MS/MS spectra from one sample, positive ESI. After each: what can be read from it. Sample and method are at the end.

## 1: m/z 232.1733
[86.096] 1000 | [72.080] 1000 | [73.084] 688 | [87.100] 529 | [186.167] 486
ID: [M+H]+ of C11H22N2O3; a weak lead is ValylIsoleucine, CCC(C)C(NC(=O)C(N)C(C)C)C(=O)O or something close to it. Class: Carboxylic acids and derivatives. What was isolated is the M+1 isotope of that ion. Retention time: 1073 s. Collision energy 50.

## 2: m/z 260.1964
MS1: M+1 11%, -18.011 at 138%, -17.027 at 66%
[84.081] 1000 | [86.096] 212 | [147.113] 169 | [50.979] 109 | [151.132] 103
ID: [M+H]+ of C12H25N3O3; a weak lead is leucyllysine, CC(C)CC(N)C(=O)NC(CCCCN)C(=O)O or something close to it. Class: Carboxylic acids and derivatives. Retention time: 1073 s. Collision energy 50.
Possible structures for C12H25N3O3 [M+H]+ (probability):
  H-Lys-Leu-OH, CC(C)CC(NC(=O)C(N)CCCCN)C(=O)O (0.29)
  leucyllysine, CC(C)CC(N)C(=O)NC(CCCCN)C(=O)O (0.05)
  not listed (0.66)
Peaks:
  84.081 C5H10N+
  86.096 C5H12N+
  147.113 C6H15N2O2+

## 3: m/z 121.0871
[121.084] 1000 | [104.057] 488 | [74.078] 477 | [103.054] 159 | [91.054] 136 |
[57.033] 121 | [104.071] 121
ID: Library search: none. Formula: undetermined. By mass alone: 91.054 C7H7+. The spectrum may be mixed. Retention time: 1073 s. Collision energy 50.

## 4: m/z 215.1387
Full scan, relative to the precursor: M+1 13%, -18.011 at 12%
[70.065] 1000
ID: [M+H]+ of C10H18N2O3; probably H-Pro-Val-OH, CC(C)C(NC(=O)C1CCCN1)C(=O)O or a near isomer. Class: Carboxylic acids and derivatives. Retention time: 1074 s. Collision energy 50.
Possible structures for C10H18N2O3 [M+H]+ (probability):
  H-Pro-Val-OH, CC(C)C(NC(=O)C1CCCN1)C(=O)O (0.78)
  not listed (0.22)
Peaks:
  70.065 C4H8N+

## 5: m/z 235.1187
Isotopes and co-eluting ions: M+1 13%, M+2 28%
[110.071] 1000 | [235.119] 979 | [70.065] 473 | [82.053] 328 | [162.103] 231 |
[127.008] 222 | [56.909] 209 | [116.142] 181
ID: [M+H]+ of C11H14N4O2, probably Cyclo(his-pro), O=C1C(Cc2cnc[nH]2)N=C(O)C2CCCN12. Retention time: 1074 s. Collision energy 50.
Possible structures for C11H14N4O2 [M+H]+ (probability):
  Cyclo(his-pro), O=C1C(Cc2cnc[nH]2)N=C(O)C2CCCN12 (0.83)
  not listed (0.17)
Peaks:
  70.065 C4H8N+ pyrrolinium (proline/pyrrolidine immonium)
  110.071 C5H8N3+ histidine immonium
  162.103 C9H12N3+ (loss of C2H3NO2)
  235.119 C11H15N4O2+ precursor

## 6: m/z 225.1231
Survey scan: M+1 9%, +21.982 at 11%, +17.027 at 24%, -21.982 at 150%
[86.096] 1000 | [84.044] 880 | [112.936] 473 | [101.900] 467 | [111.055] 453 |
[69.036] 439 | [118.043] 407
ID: Ion formula probably C11H17N2O3+. Retention time: 1074 s. Collision energy 50.
Possible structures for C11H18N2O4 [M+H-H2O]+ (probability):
  Pyroglutamylleucine, CC(C)CC(NC(=O)C1CCC(=O)N1)C(=O)O (0.12)
  not listed (0.88)
Peaks:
  84.044 C4H6NO+
  86.096 C5H12N+
  111.055 C5H7N2O+

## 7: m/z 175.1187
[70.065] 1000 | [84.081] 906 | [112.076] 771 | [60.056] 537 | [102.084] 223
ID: [M+H]+ of C6H14N4O2; a weak lead is Arginine, NC(N)=NCCCC(N)C(=O)O or something close to it. The spectrum may be mixed. Retention time: 1074 s. Collision energy 50.
Possible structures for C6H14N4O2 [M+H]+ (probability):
  Arginine, NC(N)=NCCCC(N)C(=O)O (0.48)
  not listed (0.52)
Peaks:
  70.065 C4H8N+
  84.081 C5H10N+ (loss of CH5N3O2)

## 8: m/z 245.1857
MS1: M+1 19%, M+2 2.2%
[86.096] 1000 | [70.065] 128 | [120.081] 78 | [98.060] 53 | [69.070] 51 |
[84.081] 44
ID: [M+H]+ of C12H24N2O3; a weak lead is H-Leu-Ile-OH, CCC(C)C(NC(=O)C(N)CC(C)C)C(=O)O or something close to it. Class: Carboxylic acids and derivatives. Retention time: 1075 s. Collision energy 50.
Peaks:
  69.070 C5H9+
  70.065 C4H8N+
  84.081 C5H10N+
  86.096 C5H12N+
  98.060 C5H8NO+
  120.081 C8H10N+

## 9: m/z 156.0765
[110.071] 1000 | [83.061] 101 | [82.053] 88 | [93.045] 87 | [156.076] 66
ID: [M+H]+ of C6H9N3O2; a weak lead is histidine, NC(Cc1c[nH]cn1)C(=O)O or something close to it. Class: Carboxylic acids and derivatives. Retention time: 1075 s. Collision energy 50.
Possible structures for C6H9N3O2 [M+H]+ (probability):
  histidine, NC(Cc1c[nH]cn1)C(=O)O (0.49)
  [2-amino-2-(1H-imidazol-5-yl)ethyl] formate, NC(COC=O)c1cnc[nH]1 (0.05)
  not listed (0.46)
Peaks:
  83.061 C4H7N2+ (loss of C2H3NO2)
  93.045 C5H5N2+ (loss of CH5NO2)
  110.071 C5H8N3+ (loss of CH2O2)
  156.076 C6H10N3O2+ precursor

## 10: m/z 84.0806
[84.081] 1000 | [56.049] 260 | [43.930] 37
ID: Ion formula C5H10N+; adduct and structure open. This scan alone may not settle the call. Retention time: 1075 s. Collision energy 50.
Possible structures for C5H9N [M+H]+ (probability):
  Pentanenitrile, CCCCC#N (0.11)
  2-Methylbutyronitrile, CCC(C)C#N (0.04)
  not listed (0.85)
Peaks:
  56.049 C3H6N+ (loss of C2H4)
  84.081 C5H10N+ precursor

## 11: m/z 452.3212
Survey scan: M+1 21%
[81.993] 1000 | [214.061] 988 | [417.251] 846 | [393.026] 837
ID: Ion formula probably C22H46NO8+. This scan alone may not settle the call. Retention time: 1075 s. Collision energy 50.

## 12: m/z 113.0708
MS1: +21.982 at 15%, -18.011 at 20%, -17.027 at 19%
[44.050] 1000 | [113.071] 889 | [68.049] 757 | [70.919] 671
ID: Likely formula C5H8N2O ([M+H]+, ion C5H9N2O+). Retention time: 1075 s. Collision energy 50.
Possible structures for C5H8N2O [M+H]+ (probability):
  2,4-dimethyl-1,2-dihydroimidazol-5-one, CC1=NC(C)NC1=O (0.13)
  not listed (0.87)
Peaks:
  44.050 C2H6N+ (loss of C3H3NO)
  68.049 C4H6N+ (loss of CH3NO)
  113.071 C5H9N2O+ precursor

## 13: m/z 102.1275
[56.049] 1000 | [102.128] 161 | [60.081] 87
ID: Ion formula C6H16N+; adduct and structure open. The spectrum may be mixed. Retention time: 1075 s. Collision energy 50.

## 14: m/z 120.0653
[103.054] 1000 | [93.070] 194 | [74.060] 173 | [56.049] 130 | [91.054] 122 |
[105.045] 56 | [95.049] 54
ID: Ion formula C4H10NO3+; adduct and structure open. The spectrum may be mixed. Retention time: 1075 s. Collision energy 50.

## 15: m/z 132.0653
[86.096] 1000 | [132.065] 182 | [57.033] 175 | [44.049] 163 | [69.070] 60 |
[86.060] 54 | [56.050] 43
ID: Ion formula C5H10NO3+; adduct and structure open. Much of the strong signal is not assigned to this ion. The spectrum may be mixed. Retention time: 1075 s. Collision energy 50.

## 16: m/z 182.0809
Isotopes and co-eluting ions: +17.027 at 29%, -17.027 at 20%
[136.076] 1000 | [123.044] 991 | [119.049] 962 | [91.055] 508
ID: [M+H]+ of C9H11NO3; a weak lead is Tyrosine, NC(Cc1ccc(O)cc1)C(=O)O or something close to it. Retention time: 1075 s. Collision energy 50.
Possible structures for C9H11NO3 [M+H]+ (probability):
  Tyrosine, NC(Cc1ccc(O)cc1)C(=O)O (0.43)
  o-Tyrosine, NC(Cc1ccccc1O)C(=O)O (0.07)
  3-Hydroxyphenylalanine, NC(Cc1cccc(O)c1)C(=O)O (0.05)
  not listed (0.45)
Peaks:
  91.055 C7H7+ (loss of C2H5NO3)
  119.049 C8H7O+ (loss of CH5NO2)
  123.044 C7H7O2+ (loss of C2H5NO)
  136.076 C8H10NO+ (loss of CH2O2)

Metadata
Species: Escherichia coli
MS platform: Thermo Orbitrap Exploris 240
Sample metadata: time: 4 h; strain: clinical isolate; dose: 4x MIC; material: culture supernatant
Dataset: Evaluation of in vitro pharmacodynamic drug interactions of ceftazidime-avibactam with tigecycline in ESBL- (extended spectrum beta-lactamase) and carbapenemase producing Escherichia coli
